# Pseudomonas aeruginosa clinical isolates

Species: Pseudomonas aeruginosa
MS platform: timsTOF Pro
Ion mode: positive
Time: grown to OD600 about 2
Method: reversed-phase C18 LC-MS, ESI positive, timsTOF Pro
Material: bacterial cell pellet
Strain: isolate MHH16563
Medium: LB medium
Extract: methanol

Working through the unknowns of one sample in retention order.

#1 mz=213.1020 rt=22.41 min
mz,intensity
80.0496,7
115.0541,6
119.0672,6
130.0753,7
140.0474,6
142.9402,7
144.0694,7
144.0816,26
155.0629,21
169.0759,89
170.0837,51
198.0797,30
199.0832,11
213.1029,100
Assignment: [M+H]+ of C13H12N2O, probably Harmine, COc1ccc2c(c1)[nH]c1c(C)nccc12. Likely class: Harmala alkaloids. Confidence 0.86.
Ranked candidates for C13H12N2O [M+H]+: Harmine, COc1ccc2c(c1)[nH]c1c(C)nccc12, p=86%; not listed, p=14%
Peak assignments: 213.1029 = C13H13N2O+ (precursor); 198.0797 = C12H10N2O+•; 170.0837 = C11H10N2+•; 169.0759 = C11H9N2+ (C2H4O lost); 144.0816 = C10H10N+ (C3H3NO lost); 115.0541 = C9H7+ (C4H6N2O lost); 80.0496 = C5H6N+ (C8H7NO lost)

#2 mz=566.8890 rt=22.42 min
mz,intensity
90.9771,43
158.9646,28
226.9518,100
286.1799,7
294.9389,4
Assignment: Likely inorganic or metal-containing ion. Confidence 0.80.

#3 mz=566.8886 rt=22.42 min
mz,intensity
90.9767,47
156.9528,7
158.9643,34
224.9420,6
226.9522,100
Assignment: Likely inorganic or metal-containing ion. Confidence 0.80.

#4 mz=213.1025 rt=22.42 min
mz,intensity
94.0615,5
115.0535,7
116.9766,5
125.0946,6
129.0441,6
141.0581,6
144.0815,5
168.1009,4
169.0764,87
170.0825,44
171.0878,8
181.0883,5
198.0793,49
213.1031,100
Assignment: Ion C13H13N2O+, likely [M+H]+ of C13H12N2O; structure open. This scan alone may not settle the call. Confidence 0.85.
Ranked candidates for C13H12N2O [M+H]+: Harmine, COc1ccc2c(c1)[nH]c1c(C)nccc12, p=39%; 6-Methoxyharman, COc1ccc2[nH]c3c(C)nccc3c2c1, p=12%; not listed, p=49%
Peak assignments: 213.1031 = C13H13N2O+ (precursor); 198.0793 = C12H10N2O+•; 169.0764 = C11H9N2+ (C2H4O lost); 144.0815 = C10H10N+ (C3H3NO lost); 129.0441 = C8H5N2+ (C5H8O lost); 115.0535 = C9H7+ (C4H6N2O lost)

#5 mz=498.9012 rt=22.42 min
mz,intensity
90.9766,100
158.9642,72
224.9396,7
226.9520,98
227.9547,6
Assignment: Likely salt cluster ion: C7H3O10F6Na6+. Confidence 0.96.

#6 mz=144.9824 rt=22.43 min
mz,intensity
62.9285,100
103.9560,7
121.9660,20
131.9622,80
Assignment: Likely inorganic or metal-containing ion. Confidence 0.80.

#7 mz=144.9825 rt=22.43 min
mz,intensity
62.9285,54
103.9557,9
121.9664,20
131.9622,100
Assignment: Likely inorganic or metal-containing ion. Confidence 0.80.

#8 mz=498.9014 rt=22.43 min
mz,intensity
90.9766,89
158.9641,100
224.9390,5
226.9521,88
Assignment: Likely salt cluster ion: C7H3O10F6Na6+. Confidence 0.96.

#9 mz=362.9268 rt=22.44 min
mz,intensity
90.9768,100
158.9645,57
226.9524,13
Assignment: Likely salt cluster ion: C5H5O10Na6+. Confidence 0.94.

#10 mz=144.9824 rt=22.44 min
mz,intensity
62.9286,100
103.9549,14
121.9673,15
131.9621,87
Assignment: Likely inorganic or metal-containing ion. Confidence 0.80.

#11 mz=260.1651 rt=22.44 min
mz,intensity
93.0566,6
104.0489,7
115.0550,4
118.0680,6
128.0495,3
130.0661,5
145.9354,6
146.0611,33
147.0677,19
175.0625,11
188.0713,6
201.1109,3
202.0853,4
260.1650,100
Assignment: Tentatively 2-heptyl-3-hydroxy-4(1H)-Quinolone, CCCCCCCc1nc2ccccc2c(O)c1O (C16H21NO2, [M+H]+). Likely class: Quinolines and derivatives. Confidence 0.68.
Ranked candidates for C16H21NO2 [M+H]+: 2-heptyl-3-hydroxy-4(1H)-Quinolone, CCCCCCCc1nc2ccccc2c(O)c1O, p=68%; not listed, p=32%
Peak assignments: 260.1650 = C16H22NO2+ (precursor); 188.0713 = C11H10NO2+ (C5H12 lost); 175.0625 = C10H9NO2+•; 147.0677 = C9H9NO+•; 146.0611 = C9H8NO+ (C7H14O lost); 130.0661 = C9H8N+ (C7H14O2 lost); 128.0495 = C9H6N+ (C7H16O2 lost); 115.0550 = C9H7+ (C7H15NO2 lost); 104.0489 = C7H6N+ (C9H16O2 lost); 93.0566 = C6H7N+•

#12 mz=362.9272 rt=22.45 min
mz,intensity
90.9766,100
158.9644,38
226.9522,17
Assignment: Likely inorganic or metal-containing ion. Confidence 0.80.

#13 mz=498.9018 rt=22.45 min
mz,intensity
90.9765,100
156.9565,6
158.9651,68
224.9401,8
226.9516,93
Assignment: Likely salt cluster ion: C7H3O10F6Na6+. Confidence 0.96.

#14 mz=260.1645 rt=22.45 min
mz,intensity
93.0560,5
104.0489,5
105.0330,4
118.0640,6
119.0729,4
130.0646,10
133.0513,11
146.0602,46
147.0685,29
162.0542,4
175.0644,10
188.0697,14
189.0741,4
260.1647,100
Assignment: Ion formula probably C16H22NO2+. This scan alone may not settle the call. Confidence 0.79.
Ranked candidates for C16H21NO2 [M+H]+: 2-heptyl-3-hydroxy-4(1H)-Quinolone, CCCCCCCc1nc2ccccc2c(O)c1O, p=10%; not listed, p=90%
Peak assignments: 260.1647 = C16H22NO2+ (precursor); 147.0685 = C9H9NO+•; 146.0602 = C9H8NO+ (C7H14O lost); 130.0646 = C9H8N+ (C7H14O2 lost); 105.0330 = C7H5O+ (C9H17NO lost); 104.0489 = C7H6N+ (C9H16O2 lost)

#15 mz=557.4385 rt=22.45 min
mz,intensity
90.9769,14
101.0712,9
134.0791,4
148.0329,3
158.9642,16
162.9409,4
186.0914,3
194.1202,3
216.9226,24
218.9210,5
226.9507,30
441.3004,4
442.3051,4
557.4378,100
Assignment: Small ions: 101.0712 C4H9N2O+.

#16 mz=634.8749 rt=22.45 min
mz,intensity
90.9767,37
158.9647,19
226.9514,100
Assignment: Likely inorganic or metal-containing ion. Confidence 0.80.

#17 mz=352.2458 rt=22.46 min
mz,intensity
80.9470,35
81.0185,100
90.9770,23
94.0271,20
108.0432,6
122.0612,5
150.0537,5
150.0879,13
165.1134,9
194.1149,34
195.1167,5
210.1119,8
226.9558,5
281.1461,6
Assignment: Ion C18H35NNaO4+, likely [M+Na]+ of C18H35NO4; structure open. This scan alone may not settle the call. Confidence 0.72.
Ranked candidates for C18H35NO4 [M+Na]+: CCCCCCCCC1OOC(CCCCCCCC(N)=O)O1 (in silico), p=14%; not listed, p=86%
Peak assignments: 194.1149 = C9H17NNaO2+ (C9H18O2 lost); 165.1134 = C7H17O4+ (C11H18NNa lost); 150.0537 = C6H9NNaO2+; 122.0612 = C7H8NO+; 108.0432 = C4H7NNaO+; 94.0271 = C3H5NNaO+; 81.0185 = CH5O4+

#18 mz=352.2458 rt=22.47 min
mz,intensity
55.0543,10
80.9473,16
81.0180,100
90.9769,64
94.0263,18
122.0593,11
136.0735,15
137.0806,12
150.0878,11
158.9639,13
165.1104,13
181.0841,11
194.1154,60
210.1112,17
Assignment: Ion C18H35NNaO4+, likely [M+Na]+ of C18H35NO4; structure open. Confidence 0.72.
Ranked candidates for C18H35NO4 [M+Na]+: CCCCCCCCC1OOC(CCCCCCCC(N)=O)O1 (in silico), p=18%; not listed, p=82%
Peak assignments: 210.1112 = C9H17NNaO3+ (C9H18O lost); 194.1154 = C9H17NNaO2+ (C9H18O2 lost); 181.0841 = C8H14NaO3+ (C10H21NO lost); 137.0806 = C5H13O4+; 136.0735 = C6H11NNaO+; 122.0593 = C7H8NO+; 94.0263 = C3H5NNaO+; 81.0180 = CH5O4+; 55.0543 = C4H7+

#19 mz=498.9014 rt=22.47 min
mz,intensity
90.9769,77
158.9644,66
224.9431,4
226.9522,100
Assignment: Likely salt cluster ion: C7H3O10F6Na6+. Confidence 0.96.

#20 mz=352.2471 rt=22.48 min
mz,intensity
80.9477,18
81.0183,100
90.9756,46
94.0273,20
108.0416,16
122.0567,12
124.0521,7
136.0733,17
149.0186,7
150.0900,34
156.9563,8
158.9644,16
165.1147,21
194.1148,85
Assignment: Ion C18H35NNaO4+, likely [M+Na]+ of C18H35NO4; structure open. Confidence 0.74.
Ranked candidates for C18H35NO4 [M+Na]+: CCCCCCCCC1OOC(CCCCCCCC(N)=O)O1 (in silico), p=19%; not listed, p=81%
Peak assignments: 194.1148 = C9H17NNaO2+ (C9H18O2 lost); 165.1147 = C10H15NO+•; 150.0900 = C7H13NNaO+; 136.0733 = C6H11NNaO+; 108.0416 = C4H7NNaO+; 94.0273 = C3H5NNaO+; 81.0183 = CH5O4+

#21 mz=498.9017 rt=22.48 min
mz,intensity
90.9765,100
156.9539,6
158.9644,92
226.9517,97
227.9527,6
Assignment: Likely salt cluster ion: C7H3O10F6Na6+. Confidence 0.96.

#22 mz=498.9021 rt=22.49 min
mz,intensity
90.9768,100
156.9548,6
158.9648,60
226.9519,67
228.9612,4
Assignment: Likely salt cluster ion: C7H3O10F6Na6+. Confidence 0.96.

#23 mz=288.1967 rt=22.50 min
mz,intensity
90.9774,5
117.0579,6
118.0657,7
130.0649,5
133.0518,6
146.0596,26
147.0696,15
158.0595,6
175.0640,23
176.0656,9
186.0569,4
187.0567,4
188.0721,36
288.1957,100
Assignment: Small ions: 130.0649 C9H8N+, 118.0657 C8H8N+.

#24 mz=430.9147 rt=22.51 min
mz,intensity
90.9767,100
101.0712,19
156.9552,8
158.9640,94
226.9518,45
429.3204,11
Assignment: Likely salt cluster ion: C6H6O12Na7+. Confidence 0.84.

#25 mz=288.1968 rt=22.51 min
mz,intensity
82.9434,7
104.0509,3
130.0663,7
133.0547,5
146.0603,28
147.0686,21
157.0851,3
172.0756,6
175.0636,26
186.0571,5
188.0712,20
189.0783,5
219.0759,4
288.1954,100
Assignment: Ranked ion formulas (unconfirmed): C18H26NO2+ (47% of fragment height).

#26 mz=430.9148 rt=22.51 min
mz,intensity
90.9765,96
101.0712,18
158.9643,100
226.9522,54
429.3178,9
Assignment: Likely salt cluster ion: C6H6O12Na7+. Confidence 0.84.

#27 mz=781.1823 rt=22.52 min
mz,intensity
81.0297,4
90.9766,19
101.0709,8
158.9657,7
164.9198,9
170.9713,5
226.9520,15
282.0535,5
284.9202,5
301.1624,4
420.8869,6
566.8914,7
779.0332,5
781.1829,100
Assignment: Small ions: 101.0709 C4H9N2O+.

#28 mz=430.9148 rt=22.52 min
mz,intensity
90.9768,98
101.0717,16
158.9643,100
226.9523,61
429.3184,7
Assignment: Likely salt cluster ion: C6H6O12Na7+. Confidence 0.84.

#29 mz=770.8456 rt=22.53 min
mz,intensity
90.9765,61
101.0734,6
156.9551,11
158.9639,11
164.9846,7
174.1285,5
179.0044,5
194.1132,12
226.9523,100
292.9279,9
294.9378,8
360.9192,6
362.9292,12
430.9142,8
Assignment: Likely salt cluster ion: C8H15O23P2Na10+. Confidence 0.74.
